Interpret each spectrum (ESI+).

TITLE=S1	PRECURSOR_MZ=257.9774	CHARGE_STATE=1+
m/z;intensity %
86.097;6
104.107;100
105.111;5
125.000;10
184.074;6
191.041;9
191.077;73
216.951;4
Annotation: Reads as inorganic or metal-containing ion. This scan alone may not settle the call. (p = 0.78). Eluted at 0.2 min.

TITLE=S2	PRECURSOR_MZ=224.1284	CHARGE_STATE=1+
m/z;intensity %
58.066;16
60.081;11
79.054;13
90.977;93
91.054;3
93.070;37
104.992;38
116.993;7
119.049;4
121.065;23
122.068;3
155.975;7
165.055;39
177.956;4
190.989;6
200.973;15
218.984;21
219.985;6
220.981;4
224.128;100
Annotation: Tentative composition C12H18NO3+. Eluted at 0.2 min.

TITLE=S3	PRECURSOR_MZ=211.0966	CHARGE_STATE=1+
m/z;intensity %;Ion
80.948;8;
82.027;17;
82.945;3;
83.022;7;
84.960;5;
105.034;63;C7H5O+ benzoyl
106.037;4;
149.060;100;C9H9O2+ (*CCOC(=O)c1ccccc1)
150.063;10;
152.947;3;
211.094;4;C11H15O4+ precursor
Annotation: [M+H]+ of C11H14O4, probably 2-(2-Hydroxyethoxy)ethyl benzoate, O=C(OCCOCCO)c1ccccc1. This scan alone may not settle the call. (p = 0.71). Eluted at 0.2 min.
Structure candidates for C11H14O4 [M+H]+, most likely first: 2-(2-Hydroxyethoxy)ethyl benzoate, O=C(OCCOCCO)c1ccccc1 0.71 | not listed 0.29

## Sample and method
Source: Mus musculus
MS platform: Q Exactive
Run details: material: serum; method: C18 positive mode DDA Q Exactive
Data set: Maternal Infant Mouse Antibiotics
MassIVE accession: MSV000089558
